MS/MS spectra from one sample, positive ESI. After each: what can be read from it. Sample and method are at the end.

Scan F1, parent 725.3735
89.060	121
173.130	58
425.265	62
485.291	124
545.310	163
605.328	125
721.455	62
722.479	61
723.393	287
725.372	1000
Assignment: Neutral losses: C6H12O6 to 545.310. By mass alone: 89.060 C4H9O2+. Commonly read as 89.060 (polyethylene glycol unit), though other structures fit. No confident formula. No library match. RT = 5.2 min

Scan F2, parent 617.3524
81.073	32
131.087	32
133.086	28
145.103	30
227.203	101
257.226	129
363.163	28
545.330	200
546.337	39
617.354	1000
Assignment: No confident formula. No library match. RT = 5.4 min

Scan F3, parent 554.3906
227.200	1000 "C14H27O2+"
228.204	115
554.388	78 "C27H56NO10+ precursor"
Assignment: Likely formula C27H52O10 ([M+NH4]+, ion C27H56NO10+). RT = 5.4 min

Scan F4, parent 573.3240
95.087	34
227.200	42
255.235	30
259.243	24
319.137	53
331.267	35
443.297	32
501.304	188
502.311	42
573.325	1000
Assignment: No confident formula. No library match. RT = 5.4 min

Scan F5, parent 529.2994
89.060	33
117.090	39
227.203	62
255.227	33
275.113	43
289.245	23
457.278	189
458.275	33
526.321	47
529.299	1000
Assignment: By mass alone: 89.060 C4H9O2+. Commonly read as 89.060 (polyethylene glycol unit), though other structures fit. No confident formula. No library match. RT = 5.5 min

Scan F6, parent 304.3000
83.084	18
91.054	349 "C7H7+"
92.056	30
95.087	17
126.135	17
161.130	17
212.236	242 "C14H30N+ loss of C7H8"
213.162	17
213.236	40
304.299	1000 "C21H38N+ precursor"
Assignment: Tentatively Benzododecinium, CCCCCCCCCCCC[N+](C)(C)Cc1ccccc1 or a related isomer (C21H38N, [M]+). This spectrum alone may not be enough to confirm it. RT = 5.5 min.
Structure candidates for C21H38N [M]+, most likely first: 65% Benzododecinium, CCCCCCCCCCCC[N+](C)(C)Cc1ccccc1; 35% none of these

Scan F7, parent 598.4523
255.232	1000 "C16H31O2+"
256.235	159
581.427	58 "C30H61O10+ loss of NH3"
598.452	51 "C30H64NO10+ precursor"
Assignment: [M+NH4]+ of C30H60O10; probably CCCCCCCCCCCCCC(=O)OCCOCCOCCOCCOCCOCCOCCOCCO or a near isomer. RT = 5.6 min.
Structure candidates for C30H60O10 [M+NH4]+, most likely first: 74% CCCCCCCCCCCCCC(=O)OCCOCCOCCOCCOCCOCCOCCOCCO; 26% none of these

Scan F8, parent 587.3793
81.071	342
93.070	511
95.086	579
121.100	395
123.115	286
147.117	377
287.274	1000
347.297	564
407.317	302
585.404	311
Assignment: Neutral losses: C6H12O6 to 407.317. By mass alone: 147.117 C11H15+, 95.086 C7H11+, 93.070 C7H9+, 81.071 C6H9+. No confident formula. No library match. RT = 5.9 min

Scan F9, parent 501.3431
81.071	794 "C6H9+"
95.086	665 "C7H11+"
109.101	405 "C8H13+"
121.102	438 "C9H13+"
135.118	247 "C10H15+"
149.131	335 "C11H17+"
191.180	267 "C14H23+"
259.242	394 "C19H31+"
261.261	1000
321.277	234 "C21H37O2+ loss of C6H12O6"
Assignment: Tentative composition C27H49O8+. Another ion of the same compound would help confirm this. RT = 6.0 min

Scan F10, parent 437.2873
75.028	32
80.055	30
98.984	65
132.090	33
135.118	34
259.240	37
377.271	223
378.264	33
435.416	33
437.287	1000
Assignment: Tentative composition C23H42NaO6+. This scan alone may not settle the call. RT = 6.0 min

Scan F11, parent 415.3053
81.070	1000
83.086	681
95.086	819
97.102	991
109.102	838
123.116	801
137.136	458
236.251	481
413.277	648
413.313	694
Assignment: Tentative composition C23H43O6+. RT = 6.0 min

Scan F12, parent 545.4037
80.054	44
89.060	118
102.067	40
133.086	85
166.089	37
177.113	49
283.265	274 "C18H35O2+"
307.262	114 "C18H36NaO2+"
543.352	85
545.403	1000 "C28H58NaO8+ precursor"
Assignment: Likely formula C28H58O8 ([M+Na]+, ion C28H58NaO8+). Another ion of the same compound would help confirm this. RT = 6.0 min

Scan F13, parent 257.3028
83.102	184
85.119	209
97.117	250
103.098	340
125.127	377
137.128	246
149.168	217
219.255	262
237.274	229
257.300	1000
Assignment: No confident formula. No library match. RT = 6.7 min

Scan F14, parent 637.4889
89.060	50
133.086	51
171.138	961 "C10H19O2+"
172.141	101
199.169	137 "C12H23O2+"
227.200	1000 "C14H27O2+"
228.204	170
311.294	749 "C20H39O2+"
312.298	153
Assignment: Tentatively CCCCCCCCCCCCCCCCCC(=O)OCCOCCOCCOCCOCCOCCOCCOCCO or a related isomer (C34H68O10, [M+H]+). RT = 7.1 min.
Structure candidates for C34H68O10 [M+H]+, most likely first: 40% CCCCCCCCCCCCCCCCCC(=O)OCCOCCOCCOCCOCCOCCOCCOCCO; 7% CCCCCCCCCCCC(=O)OCCOCCOCCOCCOCCOCCOCCOCCOCCCCCC; 3% CC(C)CCCCCCCCCCCCCCC(=O)OCCOCCOCCOCCOCCOCCOCCOCCO; 50% none of these

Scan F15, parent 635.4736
171.138	963 "C10H19O2+"
172.142	104
227.200	1000 "C14H27O2+"
228.204	154
311.295	201 "C20H39O2+"
Assignment: Tentatively CCCCCCCCCCCC(=O)OCCOCCOCCOCCOCCOCCOCCOC(=O)CCCCCCC or a related isomer (C34H66O10, [M+H]+). RT = 7.1 min.
Structure candidates for C34H66O10 [M+H]+, most likely first: 69% CCCCCCCCCCCC(=O)OCCOCCOCCOCCOCCOCCOCCOC(=O)CCCCCCC; 31% none of these

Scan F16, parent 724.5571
171.138	195 "C10H19O2+"
199.169	990 "C12H23O2+"
200.172	112
227.200	1000 "C14H27O2+"
228.204	115
255.232	229 "C16H31O2+"
724.558	422 "C38H78NO11+ precursor"
Assignment: [M+NH4]+ of C38H74O11; probably CCCCCCCCCCCC(=O)OCCOCCOCCOCCOCCOCCOCCOCCOC(=O)CCCCCCCCC or a near isomer. RT = 7.5 min.
Structure candidates for C38H74O11 [M+NH4]+, most likely first: 72% CCCCCCCCCCCC(=O)OCCOCCOCCOCCOCCOCCOCCOCCOC(=O)CCCCCCCCC; 28% none of these

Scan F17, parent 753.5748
89.061	61 "C4H9O2+"
133.087	78 "C6H13O3+"
143.106	112 "C8H15O2+"
171.138	139 "C10H19O2+"
199.169	99 "C12H23O2+"
227.199	137 "C14H27O2+"
255.232	116 "C16H31O2+"
283.264	116 "C18H35O2+"
339.326	1000 "C22H43O2+"
340.328	223
Assignment: Tentative composition C40H81O12+. RT = 7.5 min.
Structure candidates for C40H80O12 [M+H]+, most likely first: 20% CCCCCCCCCCCCCCCCCCCC(=O)OCCOCCOCCOCCOCCOCCOCCOCCOCCOCCO (in silico); 80% none of these

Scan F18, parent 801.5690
227.200	127 "C14H27O2+"
228.205	52
229.205	6
601.392	16 "C30H58NaO10+"
797.620	21
798.616	13
801.570	1000 "C42H82NaO12+ precursor"
Assignment: Likely formula C42H82O12 ([M+Na]+, ion C42H82NaO12+). RT = 7.9 min.
Structure candidates for C42H82O12 [M+Na]+, most likely first: 53% CCCCCCCCCCCC(=O)OCCOCCOCCOCCOCCOCCOCCOCCOCCOC(=O)CCCCCCCCCCC; 47% none of these

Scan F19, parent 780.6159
171.138	558 "C10H19O2+"
172.141	52
199.169	86 "C12H23O2+"
227.201	1000 "C14H27O2+"
228.204	172
255.233	60 "C16H31O2+"
283.263	527 "C18H35O2+"
284.267	110
780.622	588 "C42H86NO11+ precursor"
Assignment: Tentative composition C42H86NO11+. RT = 8.0 min.
Structure candidates for C42H82O11 [M+NH4]+, most likely first: 14% CCCCCCCCCCCCCC(=O)OCCOCCOCCOCCOCCOCCOCCOCCOC(=O)CCCCCCCCCCC (in silico); 86% none of these

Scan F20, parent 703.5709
227.201	1000 "C14H27O2+"
228.204	124
255.232	968 "C16H31O2+"
256.236	142
283.263	982 "C18H35O2+"
284.267	143
Assignment: [M+H]+ of C40H78O9; probably CCCCCCCCCCCCCCCC(=O)OCCOCCOCCOCCOCCOCCOC(=O)CCCCCCCCCCC or a near isomer. RT = 9.1 min

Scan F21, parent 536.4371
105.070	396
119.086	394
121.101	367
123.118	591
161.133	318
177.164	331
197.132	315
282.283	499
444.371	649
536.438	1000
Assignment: By mass alone: 161.133 C12H17+, 123.118 C9H15+, 121.101 C9H13+, 119.086 C9H11+, 105.070 C8H9+. No confident formula. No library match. RT = 9.9 min

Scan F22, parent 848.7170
255.234	78
283.263	1000 "C18H35O2+"
284.267	188
285.268	42
297.278	254 "C19H37O2+"
311.294	227 "C20H39O2+"
312.301	58
808.009	50
846.706	43
848.718	383 "C48H98NO10+ precursor"
Assignment: Tentatively CCCCCCCCCCCCCCCCCC(=O)OCCOCCOCCOCCOCCOCCOCCOC(=O)CCCCCCCCCCCCCCC or a related isomer (C48H94O10, [M+NH4]+). RT = 10.0 min.
Structure candidates for C48H94O10 [M+NH4]+, most likely first: 41% CCCCCCCCCCCCCCCCCC(=O)OCCOCCOCCOCCOCCOCCOCCOC(=O)CCCCCCCCCCCCCCC; 59% none of these

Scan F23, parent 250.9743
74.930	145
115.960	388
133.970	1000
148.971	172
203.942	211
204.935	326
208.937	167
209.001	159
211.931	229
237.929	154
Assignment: Likely inorganic or metal-containing ion. This scan alone may not settle the call. RT = 11.2 min

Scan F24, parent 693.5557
155.098	42
284.297	59
308.298	102
326.304	114 "C20H40NO2+"
534.525	64 "C35H68NO2+ loss of C2H10NO5P"
535.536	46
550.522	70 "C35H68NO3+ loss of C2H10NO4P"
552.535	1000 "C35H70NO3+ loss of C2H8NO4P"
553.541	367
693.546	70 "C37H78N2O7P+ precursor"
Assignment: Likely the lipid PE-Cer 35:0;O3 (C37H77N2O7P, [M+H]+). RT = 11.7 min

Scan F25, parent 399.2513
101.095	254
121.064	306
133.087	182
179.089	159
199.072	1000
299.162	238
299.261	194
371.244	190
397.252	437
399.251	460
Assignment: Tentatively Tri(butoxyethyl)phosphate, CCCCOCCOP(=O)(OCCOCCCC)OCCOCCCC (C18H39O7P, [M+H]+). RT = 11.7 min

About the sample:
Sample origin: Homo sapiens
Mass spectrometer: maXis
Study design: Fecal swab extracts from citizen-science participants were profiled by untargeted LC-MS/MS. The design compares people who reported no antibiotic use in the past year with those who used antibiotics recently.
Extract: 90% ethanol
Method: RP C18 LC-MS/MS positive, maXis qTOF
Material: feces (swab extract)
Data set: AMG 500 antibiotics 09222016
